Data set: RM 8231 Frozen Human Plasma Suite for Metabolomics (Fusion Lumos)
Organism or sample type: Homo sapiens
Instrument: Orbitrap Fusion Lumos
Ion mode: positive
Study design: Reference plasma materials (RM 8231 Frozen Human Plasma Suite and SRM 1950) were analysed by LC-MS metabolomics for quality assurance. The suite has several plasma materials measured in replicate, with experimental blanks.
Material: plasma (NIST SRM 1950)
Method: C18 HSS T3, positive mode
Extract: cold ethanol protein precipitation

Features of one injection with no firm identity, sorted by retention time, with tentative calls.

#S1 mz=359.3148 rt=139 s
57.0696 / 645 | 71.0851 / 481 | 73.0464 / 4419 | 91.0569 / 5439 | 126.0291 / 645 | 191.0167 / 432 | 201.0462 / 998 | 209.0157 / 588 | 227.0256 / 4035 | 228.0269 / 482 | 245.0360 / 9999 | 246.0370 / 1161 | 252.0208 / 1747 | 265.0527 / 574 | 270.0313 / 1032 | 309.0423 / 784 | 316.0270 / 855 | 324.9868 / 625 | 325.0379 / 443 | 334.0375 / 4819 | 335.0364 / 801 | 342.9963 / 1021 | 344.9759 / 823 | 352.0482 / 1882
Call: Composition C21H43O4+; not identified further. Some main peaks are unassigned, so the spectrum may be mixed.

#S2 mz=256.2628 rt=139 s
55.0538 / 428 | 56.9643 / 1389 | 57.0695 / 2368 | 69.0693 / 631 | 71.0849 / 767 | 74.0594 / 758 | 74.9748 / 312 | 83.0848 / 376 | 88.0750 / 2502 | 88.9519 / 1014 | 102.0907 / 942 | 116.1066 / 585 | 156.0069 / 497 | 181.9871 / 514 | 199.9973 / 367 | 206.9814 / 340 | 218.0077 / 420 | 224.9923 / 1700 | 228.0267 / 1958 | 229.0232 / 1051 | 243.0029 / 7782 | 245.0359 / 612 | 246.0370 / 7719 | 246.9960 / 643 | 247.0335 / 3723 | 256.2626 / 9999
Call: Composition C16H34NO+; not identified further. Some main peaks are unassigned, so the spectrum may be mixed.

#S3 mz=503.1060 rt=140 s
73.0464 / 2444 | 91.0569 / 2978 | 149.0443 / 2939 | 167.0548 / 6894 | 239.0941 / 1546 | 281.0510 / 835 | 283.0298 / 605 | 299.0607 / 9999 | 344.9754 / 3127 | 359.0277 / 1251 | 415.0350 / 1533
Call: Reads as siloxane background ion. (p = 0.95)

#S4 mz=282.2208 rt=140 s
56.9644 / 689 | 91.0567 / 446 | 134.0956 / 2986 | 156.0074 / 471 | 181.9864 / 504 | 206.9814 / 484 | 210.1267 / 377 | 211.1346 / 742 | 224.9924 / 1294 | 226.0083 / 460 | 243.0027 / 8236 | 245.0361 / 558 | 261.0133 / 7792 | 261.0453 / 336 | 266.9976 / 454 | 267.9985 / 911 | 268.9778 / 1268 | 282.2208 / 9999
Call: Composition C20H28N+; not identified further. A better scan would help confirm this. Some main peaks are unassigned, so the spectrum may be mixed.

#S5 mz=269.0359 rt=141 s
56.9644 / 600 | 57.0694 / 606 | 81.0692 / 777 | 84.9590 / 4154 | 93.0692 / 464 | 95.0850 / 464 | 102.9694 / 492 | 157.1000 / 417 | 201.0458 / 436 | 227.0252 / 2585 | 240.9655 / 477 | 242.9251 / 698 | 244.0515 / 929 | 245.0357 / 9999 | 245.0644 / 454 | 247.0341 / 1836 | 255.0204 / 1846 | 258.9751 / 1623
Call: Probably not a sample metabolite as such: calcium adduct ion, CaC7H17O6S+. (p = 0.58)

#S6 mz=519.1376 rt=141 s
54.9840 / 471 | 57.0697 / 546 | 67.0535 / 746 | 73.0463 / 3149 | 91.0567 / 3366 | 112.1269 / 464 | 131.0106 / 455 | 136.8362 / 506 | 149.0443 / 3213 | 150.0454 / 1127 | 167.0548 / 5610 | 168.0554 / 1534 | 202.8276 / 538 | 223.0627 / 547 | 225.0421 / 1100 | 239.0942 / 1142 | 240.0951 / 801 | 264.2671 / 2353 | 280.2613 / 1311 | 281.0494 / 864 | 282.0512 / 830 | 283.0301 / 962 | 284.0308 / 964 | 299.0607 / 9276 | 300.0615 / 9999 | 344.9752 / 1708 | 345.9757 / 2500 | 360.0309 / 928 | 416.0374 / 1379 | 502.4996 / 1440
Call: Reads as siloxane background ion. A better scan would help confirm this. (p = 0.93)

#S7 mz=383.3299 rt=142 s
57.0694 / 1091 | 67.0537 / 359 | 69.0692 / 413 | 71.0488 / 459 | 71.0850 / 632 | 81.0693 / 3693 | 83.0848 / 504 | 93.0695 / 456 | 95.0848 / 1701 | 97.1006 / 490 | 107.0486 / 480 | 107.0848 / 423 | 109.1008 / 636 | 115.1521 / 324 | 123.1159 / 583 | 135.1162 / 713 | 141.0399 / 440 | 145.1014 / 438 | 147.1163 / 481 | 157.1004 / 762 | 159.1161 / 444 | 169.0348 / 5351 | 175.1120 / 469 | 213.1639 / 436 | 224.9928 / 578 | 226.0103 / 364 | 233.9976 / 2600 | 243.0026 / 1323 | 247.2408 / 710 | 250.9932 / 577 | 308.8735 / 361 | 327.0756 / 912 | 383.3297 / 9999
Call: C27H43O+; most likely C27H42O as [M+H]+. No structure assigned.

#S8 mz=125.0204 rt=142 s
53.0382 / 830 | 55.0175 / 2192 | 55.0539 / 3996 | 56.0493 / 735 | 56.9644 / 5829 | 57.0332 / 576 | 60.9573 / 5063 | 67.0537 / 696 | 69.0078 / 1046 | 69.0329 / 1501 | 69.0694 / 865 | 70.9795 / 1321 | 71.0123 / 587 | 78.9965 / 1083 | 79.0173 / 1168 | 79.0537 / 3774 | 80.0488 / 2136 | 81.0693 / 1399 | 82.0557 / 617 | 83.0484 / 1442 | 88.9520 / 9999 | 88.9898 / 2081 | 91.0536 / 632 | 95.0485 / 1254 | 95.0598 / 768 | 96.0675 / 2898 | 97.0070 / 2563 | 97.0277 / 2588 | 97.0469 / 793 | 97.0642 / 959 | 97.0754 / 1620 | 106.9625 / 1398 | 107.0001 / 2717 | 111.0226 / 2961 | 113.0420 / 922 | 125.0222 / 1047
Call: Best ion formula, uncertain: C4H6NaO3+. Some main peaks are unassigned, so the spectrum may be mixed.

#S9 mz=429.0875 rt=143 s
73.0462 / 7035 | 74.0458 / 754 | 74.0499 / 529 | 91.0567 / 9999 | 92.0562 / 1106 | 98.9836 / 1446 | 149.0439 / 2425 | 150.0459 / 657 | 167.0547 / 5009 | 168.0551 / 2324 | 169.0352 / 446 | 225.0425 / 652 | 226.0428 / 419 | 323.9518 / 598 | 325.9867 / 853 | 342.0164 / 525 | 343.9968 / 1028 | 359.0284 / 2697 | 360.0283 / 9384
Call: Reads as siloxane background ion. A better scan would help confirm this. (p = 0.93)

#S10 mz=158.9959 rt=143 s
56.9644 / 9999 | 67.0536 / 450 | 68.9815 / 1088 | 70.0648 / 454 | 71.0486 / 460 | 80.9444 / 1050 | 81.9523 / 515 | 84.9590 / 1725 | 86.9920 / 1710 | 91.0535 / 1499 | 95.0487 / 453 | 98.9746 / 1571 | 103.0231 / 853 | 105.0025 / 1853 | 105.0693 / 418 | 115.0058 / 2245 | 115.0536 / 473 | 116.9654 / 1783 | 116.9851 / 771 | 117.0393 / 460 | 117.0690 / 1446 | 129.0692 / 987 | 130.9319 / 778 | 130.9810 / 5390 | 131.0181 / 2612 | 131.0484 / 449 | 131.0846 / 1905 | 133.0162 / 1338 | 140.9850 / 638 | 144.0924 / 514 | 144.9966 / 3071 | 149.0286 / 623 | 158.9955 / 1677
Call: Losses from the precursor: CO2 to 115.0058, C2H4O2 to 98.9746.

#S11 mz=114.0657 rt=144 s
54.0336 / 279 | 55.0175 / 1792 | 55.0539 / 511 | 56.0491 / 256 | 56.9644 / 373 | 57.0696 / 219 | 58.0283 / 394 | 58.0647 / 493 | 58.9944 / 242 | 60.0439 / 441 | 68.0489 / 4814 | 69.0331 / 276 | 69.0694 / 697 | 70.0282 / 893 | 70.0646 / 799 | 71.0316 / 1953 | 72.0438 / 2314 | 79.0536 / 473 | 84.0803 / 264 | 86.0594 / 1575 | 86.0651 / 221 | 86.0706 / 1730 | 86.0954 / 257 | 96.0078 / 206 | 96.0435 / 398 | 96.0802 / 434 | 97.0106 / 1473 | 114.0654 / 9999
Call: C4H8N3O+; most likely C4H7N3O as [M+H]+. No structure assigned.

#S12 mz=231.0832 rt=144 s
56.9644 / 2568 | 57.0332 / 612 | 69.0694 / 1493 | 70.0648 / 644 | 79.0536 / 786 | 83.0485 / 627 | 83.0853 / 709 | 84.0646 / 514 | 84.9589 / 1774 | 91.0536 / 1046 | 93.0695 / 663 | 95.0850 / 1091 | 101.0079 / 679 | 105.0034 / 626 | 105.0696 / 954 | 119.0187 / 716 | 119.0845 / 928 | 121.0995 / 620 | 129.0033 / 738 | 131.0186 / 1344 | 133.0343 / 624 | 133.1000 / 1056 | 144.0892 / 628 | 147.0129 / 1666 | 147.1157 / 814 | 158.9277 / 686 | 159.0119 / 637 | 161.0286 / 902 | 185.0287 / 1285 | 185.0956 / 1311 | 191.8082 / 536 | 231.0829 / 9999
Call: Small ions: 133.1000 C10H13+, 119.0845 C9H11+, 105.0696 C8H9+, 93.0695 C7H9+, 91.0536 C7H7+, 79.0536 C6H7+, 70.0648 C4H8N+, 69.0694 C5H9+, 57.0332 C3H5O+.

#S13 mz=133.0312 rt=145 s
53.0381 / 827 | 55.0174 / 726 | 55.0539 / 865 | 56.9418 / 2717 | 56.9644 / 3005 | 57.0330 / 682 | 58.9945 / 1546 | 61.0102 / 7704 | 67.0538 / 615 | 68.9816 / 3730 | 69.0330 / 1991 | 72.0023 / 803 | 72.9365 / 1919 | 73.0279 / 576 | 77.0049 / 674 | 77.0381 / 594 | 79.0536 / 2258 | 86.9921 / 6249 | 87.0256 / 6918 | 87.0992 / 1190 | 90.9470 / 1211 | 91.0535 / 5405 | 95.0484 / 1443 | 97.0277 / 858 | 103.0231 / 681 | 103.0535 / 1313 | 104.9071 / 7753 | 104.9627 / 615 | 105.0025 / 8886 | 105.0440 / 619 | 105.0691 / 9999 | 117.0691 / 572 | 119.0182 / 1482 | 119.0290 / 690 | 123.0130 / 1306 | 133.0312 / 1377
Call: Composition C5H9O2S+; not identified further. A better scan would help confirm this. Some main peaks are unassigned, so the spectrum may be mixed.

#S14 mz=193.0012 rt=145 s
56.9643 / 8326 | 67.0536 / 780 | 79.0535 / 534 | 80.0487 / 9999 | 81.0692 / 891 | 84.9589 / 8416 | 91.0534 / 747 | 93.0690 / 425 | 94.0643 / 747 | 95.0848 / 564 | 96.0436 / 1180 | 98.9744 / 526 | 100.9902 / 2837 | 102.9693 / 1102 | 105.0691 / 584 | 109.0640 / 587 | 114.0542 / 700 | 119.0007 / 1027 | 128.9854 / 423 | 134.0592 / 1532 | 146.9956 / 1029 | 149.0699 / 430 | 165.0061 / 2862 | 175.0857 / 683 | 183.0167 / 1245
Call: Probably not a sample metabolite as such: calcium adduct ion, CaC4H9O6+. (p = 0.77)

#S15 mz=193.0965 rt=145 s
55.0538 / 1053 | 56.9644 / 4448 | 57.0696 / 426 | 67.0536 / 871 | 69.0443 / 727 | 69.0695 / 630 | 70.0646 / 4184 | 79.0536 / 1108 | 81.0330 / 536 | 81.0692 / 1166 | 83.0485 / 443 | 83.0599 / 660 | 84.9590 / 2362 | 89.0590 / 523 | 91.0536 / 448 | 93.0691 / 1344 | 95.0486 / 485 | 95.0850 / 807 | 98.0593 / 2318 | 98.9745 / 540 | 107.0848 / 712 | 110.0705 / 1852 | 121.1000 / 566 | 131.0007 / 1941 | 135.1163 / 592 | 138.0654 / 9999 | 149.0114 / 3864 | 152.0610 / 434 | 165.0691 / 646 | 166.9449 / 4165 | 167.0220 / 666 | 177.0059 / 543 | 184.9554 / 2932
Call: Best ion formula, uncertain: C10H13N2O2+. A better scan would help confirm this. Some main peaks are unassigned, so the spectrum may be mixed.

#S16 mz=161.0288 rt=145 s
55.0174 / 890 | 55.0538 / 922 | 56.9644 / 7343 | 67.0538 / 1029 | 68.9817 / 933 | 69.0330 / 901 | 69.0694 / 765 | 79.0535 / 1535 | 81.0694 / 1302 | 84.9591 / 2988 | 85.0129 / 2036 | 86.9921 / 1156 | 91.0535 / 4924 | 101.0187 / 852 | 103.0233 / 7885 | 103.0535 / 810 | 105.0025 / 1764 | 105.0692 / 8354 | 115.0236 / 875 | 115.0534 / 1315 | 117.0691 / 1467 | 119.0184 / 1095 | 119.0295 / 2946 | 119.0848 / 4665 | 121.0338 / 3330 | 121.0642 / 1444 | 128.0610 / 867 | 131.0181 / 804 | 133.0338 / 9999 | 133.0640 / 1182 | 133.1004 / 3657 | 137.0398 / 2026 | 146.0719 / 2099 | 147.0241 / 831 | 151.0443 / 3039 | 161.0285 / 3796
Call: Losses from the precursor: CO to 133.0338, C2H2O to 119.0184. Small ions: 115.0534 C9H7+.
